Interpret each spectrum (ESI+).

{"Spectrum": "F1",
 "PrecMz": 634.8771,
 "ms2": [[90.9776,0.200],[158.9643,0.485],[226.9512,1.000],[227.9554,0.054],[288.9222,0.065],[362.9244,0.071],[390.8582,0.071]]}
Likely inorganic or metal-containing ion. It comes off at 14 s.

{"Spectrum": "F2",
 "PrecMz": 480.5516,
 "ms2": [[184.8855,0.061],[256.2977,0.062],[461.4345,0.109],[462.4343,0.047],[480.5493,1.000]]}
Tentative composition C33H70N+. It comes off at 559 s.

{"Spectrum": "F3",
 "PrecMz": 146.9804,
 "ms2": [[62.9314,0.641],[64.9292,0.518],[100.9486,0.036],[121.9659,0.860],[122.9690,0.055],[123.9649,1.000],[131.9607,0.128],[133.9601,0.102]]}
Likely inorganic or metal-containing ion. It comes off at 579 s.

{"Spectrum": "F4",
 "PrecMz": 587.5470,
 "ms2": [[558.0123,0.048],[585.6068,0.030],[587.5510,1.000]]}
The ion is C36H72N2NaO2+. This ion alone may not settle the call. It comes off at 581 s.

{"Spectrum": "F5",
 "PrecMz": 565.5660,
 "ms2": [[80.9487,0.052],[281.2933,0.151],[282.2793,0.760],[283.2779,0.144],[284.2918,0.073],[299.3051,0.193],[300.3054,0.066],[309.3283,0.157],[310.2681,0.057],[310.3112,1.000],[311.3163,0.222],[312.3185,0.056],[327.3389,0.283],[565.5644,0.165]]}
[M+H]+ of C36H72N2O2; probably N-[2-(hexadecanoylamino)ethyl]octadecanamide, CCCCCCCCCCCCCCCCCC(=O)NCCNC(=O)CCCCCCCCCCCCCCC or a near isomer. Likely class: Fatty Acyls. It comes off at 583 s.
Candidates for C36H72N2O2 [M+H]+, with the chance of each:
N-[2-(hexadecanoylamino)ethyl]octadecanamide, CCCCCCCCCCCCCCCCCC(=O)NCCNC(=O)CCCCCCCCCCCCCCC: 0.73
other: 0.27
Peaks:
282.2793 C18H36NO+
299.3051 C18H39N2O+
309.3283 C20H41N2+
310.3112 C20H40NO+
327.3389 C20H43N2O+
565.5644 precursor

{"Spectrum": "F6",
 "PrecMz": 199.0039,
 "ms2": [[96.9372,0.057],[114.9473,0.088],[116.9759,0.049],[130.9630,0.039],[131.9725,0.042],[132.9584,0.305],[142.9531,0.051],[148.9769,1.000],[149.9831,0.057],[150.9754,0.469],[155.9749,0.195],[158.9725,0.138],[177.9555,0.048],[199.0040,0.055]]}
Likely inorganic or metal-containing ion. It comes off at 731 s.

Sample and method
Mass spectrometer: maXis
Preparation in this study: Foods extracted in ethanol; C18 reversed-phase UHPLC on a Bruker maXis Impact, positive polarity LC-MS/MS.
Sample metadata: material: standard mix; method: C18 RP-UHPLC, positive mode, maXis Impact; run type: standard
Project: FOOD Project - Plate 1
Tags: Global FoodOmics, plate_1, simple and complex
